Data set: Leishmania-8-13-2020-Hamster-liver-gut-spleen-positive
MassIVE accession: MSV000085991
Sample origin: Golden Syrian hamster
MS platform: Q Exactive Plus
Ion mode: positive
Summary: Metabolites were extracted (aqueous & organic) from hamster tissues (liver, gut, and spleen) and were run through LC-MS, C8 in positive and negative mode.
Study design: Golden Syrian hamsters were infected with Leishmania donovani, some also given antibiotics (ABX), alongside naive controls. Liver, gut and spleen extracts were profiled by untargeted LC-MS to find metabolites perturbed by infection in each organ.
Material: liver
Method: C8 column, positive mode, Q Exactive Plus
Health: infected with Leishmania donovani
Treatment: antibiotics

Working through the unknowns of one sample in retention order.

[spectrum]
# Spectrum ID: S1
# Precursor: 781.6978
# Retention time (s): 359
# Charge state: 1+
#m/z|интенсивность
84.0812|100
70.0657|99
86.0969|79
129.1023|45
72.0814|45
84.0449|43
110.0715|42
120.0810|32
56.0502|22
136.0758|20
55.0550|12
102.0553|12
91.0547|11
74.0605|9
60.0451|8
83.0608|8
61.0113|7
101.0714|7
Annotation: Small ions: 120.0810 C8H10N+, 110.0715 C5H8N3+, 102.0553 C4H8NO2+, 101.0714 C4H9N2O+, 91.0547 C7H7+, 86.0969 C5H12N+, 84.0812 C5H10N+, 84.0449 C4H6NO+, 83.0608 C4H7N2+, 74.0605 C3H8NO+, 72.0814 C4H10N+, 70.0657 C4H8N+, 60.0451 C2H6NO+, 56.0502 C3H6N+, 55.0550 C4H7+.

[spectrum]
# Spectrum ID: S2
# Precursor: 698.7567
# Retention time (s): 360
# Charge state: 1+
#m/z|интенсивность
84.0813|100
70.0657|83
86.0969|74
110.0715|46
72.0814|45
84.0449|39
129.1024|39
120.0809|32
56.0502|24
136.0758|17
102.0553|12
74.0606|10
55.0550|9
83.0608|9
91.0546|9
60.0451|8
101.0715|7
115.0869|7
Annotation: Small ions: 120.0809 C8H10N+, 115.0869 C5H11N2O+, 110.0715 C5H8N3+, 102.0553 C4H8NO2+, 101.0715 C4H9N2O+, 91.0546 C7H7+, 86.0969 C5H12N+, 84.0813 C5H10N+, 84.0449 C4H6NO+, 83.0608 C4H7N2+, 74.0606 C3H8NO+, 72.0814 C4H10N+, 70.0657 C4H8N+, 60.0451 C2H6NO+, 56.0502 C3H6N+, 55.0550 C4H7+.

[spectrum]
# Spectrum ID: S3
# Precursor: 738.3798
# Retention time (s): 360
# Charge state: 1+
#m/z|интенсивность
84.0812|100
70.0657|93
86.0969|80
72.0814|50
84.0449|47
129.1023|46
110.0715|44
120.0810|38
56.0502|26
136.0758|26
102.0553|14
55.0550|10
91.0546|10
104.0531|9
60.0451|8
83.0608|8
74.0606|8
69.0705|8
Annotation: Small ions: 120.0810 C8H10N+, 110.0715 C5H8N3+, 102.0553 C4H8NO2+, 91.0546 C7H7+, 86.0969 C5H12N+, 84.0812 C5H10N+, 84.0449 C4H6NO+, 83.0608 C4H7N2+, 74.0606 C3H8NO+, 72.0814 C4H10N+, 70.0657 C4H8N+, 69.0705 C5H9+, 60.0451 C2H6NO+, 56.0502 C3H6N+, 55.0550 C4H7+.

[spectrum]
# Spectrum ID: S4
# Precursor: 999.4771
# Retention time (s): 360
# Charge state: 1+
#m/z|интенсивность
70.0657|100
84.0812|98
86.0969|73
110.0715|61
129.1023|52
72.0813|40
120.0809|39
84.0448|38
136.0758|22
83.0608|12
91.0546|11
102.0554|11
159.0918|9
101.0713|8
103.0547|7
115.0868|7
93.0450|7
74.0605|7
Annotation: Small ions: 159.0918 C10H11N2+, 120.0809 C8H10N+, 115.0868 C5H11N2O+, 110.0715 C5H8N3+, 103.0547 C8H7+, 102.0554 C4H8NO2+, 101.0713 C4H9N2O+, 93.0450 C5H5N2+, 91.0546 C7H7+, 86.0969 C5H12N+, 84.0812 C5H10N+, 84.0448 C4H6NO+, 83.0608 C4H7N2+, 74.0605 C3H8NO+, 72.0813 C4H10N+, 70.0657 C4H8N+.

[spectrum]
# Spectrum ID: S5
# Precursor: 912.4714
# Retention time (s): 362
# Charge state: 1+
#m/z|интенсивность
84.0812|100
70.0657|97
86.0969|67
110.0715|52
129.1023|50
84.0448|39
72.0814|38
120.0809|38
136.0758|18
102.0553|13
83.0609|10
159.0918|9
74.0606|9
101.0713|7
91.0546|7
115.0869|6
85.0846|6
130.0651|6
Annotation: Small ions: 159.0918 C10H11N2+, 130.0651 C9H8N+, 120.0809 C8H10N+, 115.0869 C5H11N2O+, 110.0715 C5H8N3+, 102.0553 C4H8NO2+, 101.0713 C4H9N2O+, 91.0546 C7H7+, 86.0969 C5H12N+, 84.0812 C5H10N+, 84.0448 C4H6NO+, 83.0609 C4H7N2+, 74.0606 C3H8NO+, 72.0814 C4H10N+, 70.0657 C4H8N+.

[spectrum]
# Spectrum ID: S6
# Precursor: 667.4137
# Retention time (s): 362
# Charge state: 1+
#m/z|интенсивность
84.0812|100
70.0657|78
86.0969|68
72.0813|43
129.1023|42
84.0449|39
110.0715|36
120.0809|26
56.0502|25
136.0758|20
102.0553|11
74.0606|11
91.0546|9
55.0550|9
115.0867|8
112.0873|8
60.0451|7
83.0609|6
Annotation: Small ions: 120.0809 C8H10N+, 115.0867 C5H11N2O+, 110.0715 C5H8N3+, 102.0553 C4H8NO2+, 91.0546 C7H7+, 86.0969 C5H12N+, 84.0812 C5H10N+, 84.0449 C4H6NO+, 83.0609 C4H7N2+, 74.0606 C3H8NO+, 72.0813 C4H10N+, 70.0657 C4H8N+, 60.0451 C2H6NO+, 56.0502 C3H6N+, 55.0550 C4H7+.

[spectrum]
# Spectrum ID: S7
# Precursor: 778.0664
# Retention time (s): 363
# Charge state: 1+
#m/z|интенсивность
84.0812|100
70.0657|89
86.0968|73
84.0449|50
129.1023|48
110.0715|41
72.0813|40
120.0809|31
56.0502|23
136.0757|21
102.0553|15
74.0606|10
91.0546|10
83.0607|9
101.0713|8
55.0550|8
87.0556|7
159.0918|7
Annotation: Small ions: 159.0918 C10H11N2+, 120.0809 C8H10N+, 110.0715 C5H8N3+, 102.0553 C4H8NO2+, 101.0713 C4H9N2O+, 91.0546 C7H7+, 87.0556 C3H7N2O+, 86.0968 C5H12N+, 84.0812 C5H10N+, 84.0449 C4H6NO+, 83.0607 C4H7N2+, 74.0606 C3H8NO+, 72.0813 C4H10N+, 70.0657 C4H8N+, 56.0502 C3H6N+, 55.0550 C4H7+.

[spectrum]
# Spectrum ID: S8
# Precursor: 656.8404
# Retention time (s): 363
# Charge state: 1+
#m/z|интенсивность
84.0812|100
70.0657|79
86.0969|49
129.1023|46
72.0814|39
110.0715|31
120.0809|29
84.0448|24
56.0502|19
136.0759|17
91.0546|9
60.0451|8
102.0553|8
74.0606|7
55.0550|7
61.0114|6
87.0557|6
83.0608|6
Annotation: Small ions: 120.0809 C8H10N+, 110.0715 C5H8N3+, 102.0553 C4H8NO2+, 91.0546 C7H7+, 87.0557 C3H7N2O+, 86.0969 C5H12N+, 84.0812 C5H10N+, 84.0448 C4H6NO+, 83.0608 C4H7N2+, 74.0606 C3H8NO+, 72.0814 C4H10N+, 70.0657 C4H8N+, 60.0451 C2H6NO+, 56.0502 C3H6N+, 55.0550 C4H7+.

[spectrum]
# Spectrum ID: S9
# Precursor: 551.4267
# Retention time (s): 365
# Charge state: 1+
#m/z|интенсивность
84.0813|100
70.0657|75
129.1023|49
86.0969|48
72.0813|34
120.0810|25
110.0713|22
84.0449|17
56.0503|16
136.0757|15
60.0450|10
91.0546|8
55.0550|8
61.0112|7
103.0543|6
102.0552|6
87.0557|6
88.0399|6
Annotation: Small ions: 120.0810 C8H10N+, 110.0713 C5H8N3+, 103.0543 C8H7+, 102.0552 C4H8NO2+, 91.0546 C7H7+, 88.0399 C3H6NO2+, 87.0557 C3H7N2O+, 86.0969 C5H12N+, 84.0813 C5H10N+, 84.0449 C4H6NO+, 72.0813 C4H10N+, 70.0657 C4H8N+, 60.0450 C2H6NO+, 56.0503 C3H6N+, 55.0550 C4H7+.

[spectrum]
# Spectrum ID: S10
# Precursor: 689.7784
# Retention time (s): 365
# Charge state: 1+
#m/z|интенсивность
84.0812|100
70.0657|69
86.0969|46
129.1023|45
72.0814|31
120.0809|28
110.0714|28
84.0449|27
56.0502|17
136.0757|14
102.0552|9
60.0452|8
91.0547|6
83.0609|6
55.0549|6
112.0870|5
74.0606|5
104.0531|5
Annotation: Small ions: 120.0809 C8H10N+, 112.0870 C5H10N3+, 110.0714 C5H8N3+, 102.0552 C4H8NO2+, 91.0547 C7H7+, 86.0969 C5H12N+, 84.0812 C5H10N+, 84.0449 C4H6NO+, 83.0609 C4H7N2+, 72.0814 C4H10N+, 70.0657 C4H8N+, 60.0452 C2H6NO+, 56.0502 C3H6N+, 55.0549 C4H7+.

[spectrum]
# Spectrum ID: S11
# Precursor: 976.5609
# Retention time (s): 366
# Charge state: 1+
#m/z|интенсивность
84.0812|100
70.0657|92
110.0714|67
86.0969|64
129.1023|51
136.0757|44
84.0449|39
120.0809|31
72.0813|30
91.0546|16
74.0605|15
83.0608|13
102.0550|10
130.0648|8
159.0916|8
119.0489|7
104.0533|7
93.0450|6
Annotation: Small ions: 159.0916 C10H11N2+, 130.0648 C9H8N+, 120.0809 C8H10N+, 110.0714 C5H8N3+, 102.0550 C4H8NO2+, 93.0450 C5H5N2+, 91.0546 C7H7+, 86.0969 C5H12N+, 84.0812 C5H10N+, 84.0449 C4H6NO+, 83.0608 C4H7N2+, 74.0605 C3H8NO+, 72.0813 C4H10N+, 70.0657 C4H8N+.

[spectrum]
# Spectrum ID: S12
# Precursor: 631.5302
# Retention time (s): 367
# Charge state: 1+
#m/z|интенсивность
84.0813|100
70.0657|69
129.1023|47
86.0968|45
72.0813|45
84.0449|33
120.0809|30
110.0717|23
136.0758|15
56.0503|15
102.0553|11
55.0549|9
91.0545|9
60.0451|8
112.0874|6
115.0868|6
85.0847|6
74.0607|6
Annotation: Small ions: 120.0809 C8H10N+, 115.0868 C5H11N2O+, 102.0553 C4H8NO2+, 91.0545 C7H7+, 86.0968 C5H12N+, 84.0813 C5H10N+, 84.0449 C4H6NO+, 74.0607 C3H8NO+, 72.0813 C4H10N+, 70.0657 C4H8N+, 60.0451 C2H6NO+, 56.0503 C3H6N+, 55.0549 C4H7+.

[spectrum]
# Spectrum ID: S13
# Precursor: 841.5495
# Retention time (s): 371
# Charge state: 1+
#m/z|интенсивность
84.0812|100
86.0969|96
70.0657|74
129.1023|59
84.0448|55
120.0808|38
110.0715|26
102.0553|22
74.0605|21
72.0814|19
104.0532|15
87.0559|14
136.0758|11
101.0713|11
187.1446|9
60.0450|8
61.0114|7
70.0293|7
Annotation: Small ions: 120.0808 C8H10N+, 110.0715 C5H8N3+, 102.0553 C4H8NO2+, 101.0713 C4H9N2O+, 87.0559 C3H7N2O+, 86.0969 C5H12N+, 84.0812 C5H10N+, 84.0448 C4H6NO+, 74.0605 C3H8NO+, 72.0814 C4H10N+, 70.0657 C4H8N+, 70.0293 C3H4NO+, 60.0450 C2H6NO+.

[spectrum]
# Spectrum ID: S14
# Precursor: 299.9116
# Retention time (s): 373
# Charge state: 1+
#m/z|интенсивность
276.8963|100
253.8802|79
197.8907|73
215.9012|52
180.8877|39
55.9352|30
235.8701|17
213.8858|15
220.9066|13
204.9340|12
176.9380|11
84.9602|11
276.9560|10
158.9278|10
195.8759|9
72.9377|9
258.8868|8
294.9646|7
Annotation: Likely inorganic or metal-containing ion. Estimated probability 0.80.

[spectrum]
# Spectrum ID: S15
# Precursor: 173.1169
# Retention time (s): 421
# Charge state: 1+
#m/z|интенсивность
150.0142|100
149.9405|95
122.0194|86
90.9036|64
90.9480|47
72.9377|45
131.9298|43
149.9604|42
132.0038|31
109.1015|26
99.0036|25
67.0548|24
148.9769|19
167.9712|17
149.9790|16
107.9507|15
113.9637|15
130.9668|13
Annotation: Ion formula probably C9H17O3+. Another ion of the same compound would help confirm this. Some main peaks are unassigned, so the spectrum may be mixed.

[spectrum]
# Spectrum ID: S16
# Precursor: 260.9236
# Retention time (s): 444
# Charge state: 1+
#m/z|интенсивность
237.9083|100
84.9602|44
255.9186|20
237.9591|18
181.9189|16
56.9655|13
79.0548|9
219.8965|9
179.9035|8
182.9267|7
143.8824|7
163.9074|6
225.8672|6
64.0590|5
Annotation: Likely inorganic or metal-containing ion. Estimated probability 0.80.
